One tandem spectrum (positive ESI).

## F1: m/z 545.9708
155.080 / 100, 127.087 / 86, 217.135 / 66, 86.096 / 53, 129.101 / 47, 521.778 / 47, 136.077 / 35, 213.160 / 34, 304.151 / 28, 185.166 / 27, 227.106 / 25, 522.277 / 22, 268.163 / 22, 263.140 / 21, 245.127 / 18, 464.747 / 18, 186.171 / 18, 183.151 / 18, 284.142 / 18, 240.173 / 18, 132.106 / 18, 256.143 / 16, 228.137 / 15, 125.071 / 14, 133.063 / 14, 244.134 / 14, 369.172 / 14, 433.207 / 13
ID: Low-mass fragments fit 127.087 C6H11N2O+, 125.071 C6H9N2O+, 86.096 C5H12N+. Retention time: 2.6 min.

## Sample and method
Species: Clostridiales bacterium oral taxon 876
Mass spectrometer: maXis
Strain: Clostridiales sp. F0540
Extract: methanol
Time: 72 h anaerobic incubation
Medium: fecal culture medium with bile salts
Material: bacterial culture
Method: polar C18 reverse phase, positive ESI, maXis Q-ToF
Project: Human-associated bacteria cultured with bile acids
